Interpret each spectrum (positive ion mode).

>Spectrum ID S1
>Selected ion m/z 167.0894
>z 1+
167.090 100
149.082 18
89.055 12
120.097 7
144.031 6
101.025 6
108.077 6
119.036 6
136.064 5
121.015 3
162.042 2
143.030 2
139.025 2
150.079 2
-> Best ion formula, uncertain: C9H12NO2+. The selected precursor is its M+1 isotope peak. The spectrum may be mixed. It comes off at 9.9 min. Energy setting: 35.

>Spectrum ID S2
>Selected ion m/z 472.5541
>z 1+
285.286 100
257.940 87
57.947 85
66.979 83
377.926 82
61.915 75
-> Reads as inorganic or metal-containing ion. It comes off at 10.0 min. Energy setting: 35.

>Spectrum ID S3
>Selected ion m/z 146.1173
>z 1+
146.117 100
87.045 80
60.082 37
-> The ion is C7H16NO2+. It comes off at 10.3 min. Energy setting: 35.
Candidates for C7H16NO2 [M]+, with the chance of each: Deoxycarnitine, C[N+](C)(C)CCCC(=O)O 0.41; Acetylcholine, CC(=O)OCC[N+](C)(C)C 0.32; something else 0.27
Fragment ions: 60.082 C3H10N+ (loss of C4H6O2); 87.045 C4H7O2+ (loss of C3H9N); 146.117 C7H16NO2+ (precursor)

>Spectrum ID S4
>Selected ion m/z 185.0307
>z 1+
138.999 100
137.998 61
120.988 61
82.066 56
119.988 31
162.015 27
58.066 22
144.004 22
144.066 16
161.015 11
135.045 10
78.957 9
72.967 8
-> No confident formula. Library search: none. It comes off at 10.3 min. Energy setting: 35.

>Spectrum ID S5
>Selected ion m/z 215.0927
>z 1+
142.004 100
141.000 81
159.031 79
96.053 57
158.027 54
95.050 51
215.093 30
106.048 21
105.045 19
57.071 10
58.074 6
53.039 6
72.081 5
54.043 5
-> Mass differences fit C4H8 to 159.031. Fragments with one fitting formula: 105.045 C6H5N2+, 95.050 C6H7O+. No confident formula. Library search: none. It comes off at 10.3 min. Energy setting: 35.

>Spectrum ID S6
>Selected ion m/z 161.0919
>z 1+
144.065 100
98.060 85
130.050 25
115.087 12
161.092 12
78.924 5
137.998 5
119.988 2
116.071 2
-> Tentatively 5-amino-2-(methylamino)-5-oxopentanoic acid, CNC(CCC(N)=O)C(=O)O (C6H12N2O3, [M+H]+). Likely class: Carboxylic acids and derivatives. It comes off at 10.6 min. Energy setting: 35.
Candidates for C6H12N2O3 [M+H]+, with the chance of each: 5-amino-2-(methylamino)-5-oxopentanoic acid, CNC(CCC(N)=O)C(=O)O 0.68; something else 0.32
Fragment ions: 98.060 C5H8NO+ (loss of CH5NO2); 115.087 C5H11N2O+ (loss of CH2O2); 130.050 C5H8NO3+ (loss of CH5N); 144.065 C6H10NO3+ (loss of NH3); 161.092 C6H13N2O3+ (precursor)

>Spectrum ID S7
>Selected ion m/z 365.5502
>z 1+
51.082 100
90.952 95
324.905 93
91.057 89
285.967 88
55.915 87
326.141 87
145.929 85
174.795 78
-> Reads as inorganic or metal-containing ion. It comes off at 10.6 min. Energy setting: 35.

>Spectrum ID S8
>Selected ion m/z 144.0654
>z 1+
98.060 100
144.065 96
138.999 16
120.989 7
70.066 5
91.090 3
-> The ion is C6H10NO3+. Likely class: Carboxylic acids and derivatives. It comes off at 10.7 min. Energy setting: 35.
Candidates for C6H11NO4 [M+H-H2O]+, with the chance of each: Aminoadipate, NC(CCCC(=O)O)C(=O)O 0.30; hydroxyallysine, NC(CCC(O)C=O)C(=O)O 0.04; something else 0.66
Fragment ions: 70.066 C4H8N+ (loss of C2H2O3); 98.060 C5H8NO+ (loss of CH2O2); 144.065 C6H10NO3+ (precursor)

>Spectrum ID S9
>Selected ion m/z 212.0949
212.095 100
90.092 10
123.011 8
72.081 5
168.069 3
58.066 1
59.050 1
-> The ion is C7H18NO4S+. It comes off at 10.7 min. Energy setting: 35.
Candidates for C7H17NO4S [M+H]+, with the chance of each: C[N+](C)(CCO)CCCS(=O)(=O)[O-] 0.30; something else 0.70
Fragment ions: 58.066 C3H8N+; 59.050 C3H7O+; 72.081 C4H10N+; 90.092 C4H12NO+; 123.011 C3H7O3S+ (loss of C4H11NO); 168.069 C5H14NO3S+ (loss of C2H4O); 212.095 C7H18NO4S+ (precursor)

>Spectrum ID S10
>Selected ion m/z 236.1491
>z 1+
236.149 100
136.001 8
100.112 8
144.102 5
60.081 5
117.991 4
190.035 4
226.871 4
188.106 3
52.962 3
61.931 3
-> The ion is C10H22NO5+. A better scan would help confirm this. It comes off at 11.0 min. Energy setting: 35.

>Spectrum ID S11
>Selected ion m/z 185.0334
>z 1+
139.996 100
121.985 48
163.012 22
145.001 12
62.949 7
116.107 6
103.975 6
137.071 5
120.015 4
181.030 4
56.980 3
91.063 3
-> No confident formula. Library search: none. It comes off at 11.1 min. Energy setting: 35.

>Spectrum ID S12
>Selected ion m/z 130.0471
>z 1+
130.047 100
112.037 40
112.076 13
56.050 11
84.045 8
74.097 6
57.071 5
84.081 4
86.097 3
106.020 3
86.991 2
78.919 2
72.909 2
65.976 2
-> Mass differences fit H2O to 112.037. No confident formula. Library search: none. It comes off at 11.1 min. Energy setting: 35.

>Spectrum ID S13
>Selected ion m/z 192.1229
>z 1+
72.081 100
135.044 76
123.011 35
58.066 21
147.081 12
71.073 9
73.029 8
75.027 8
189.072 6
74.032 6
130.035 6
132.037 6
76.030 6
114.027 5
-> The ion is C8H18NO4+. Much of the strong signal is not assigned to this ion. It comes off at 11.2 min. Energy setting: 35.

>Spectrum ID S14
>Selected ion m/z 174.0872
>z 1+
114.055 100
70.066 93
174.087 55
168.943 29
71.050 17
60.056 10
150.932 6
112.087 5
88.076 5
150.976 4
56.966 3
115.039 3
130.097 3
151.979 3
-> Tentatively 2-oxoarginine, N=C(N)NCCCC(=O)C(=O)O (C6H11N3O3, [M+H]+). Likely class: Carboxylic acids and derivatives. It comes off at 11.2 min. Energy setting: 35.
Candidates for C6H11N3O3 [M+H]+, with the chance of each: 2-oxoarginine, N=C(N)NCCCC(=O)C(=O)O 0.69; something else 0.31
Fragment ions: 70.066 C4H8N+; 71.050 C4H7O+; 88.076 C4H10NO+ (loss of C2H2N2O2); 112.087 C5H10N3+ (loss of CH2O3); 114.055 C5H8NO2+ (loss of CH4N2O); 174.087 C6H12N3O3+ (precursor)

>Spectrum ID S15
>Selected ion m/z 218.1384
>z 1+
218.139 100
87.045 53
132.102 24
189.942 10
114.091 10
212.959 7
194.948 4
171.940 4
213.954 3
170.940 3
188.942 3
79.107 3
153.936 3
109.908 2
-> The ion is C10H20NO4+. A better scan would help confirm this. It comes off at 11.2 min. Energy setting: 35.
Fragment ions: 87.045 C4H7O2+; 114.091 C6H12NO+; 132.102 C6H14NO2+ (loss of C4H6O2); 218.139 C10H20NO4+ (precursor)

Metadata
Instrument: Q Exactive
Sample: time: 24 hours; dose: 90 nM; latitude and longitude as deposited: 48.15 N, 123.01 W; method: HILIC positive mode DDA; setting: Puget Sound seawater, 8 m depth, summer; material: marine particulate matter on filter; treatment: 13C7,15N-labelled homarine
Project: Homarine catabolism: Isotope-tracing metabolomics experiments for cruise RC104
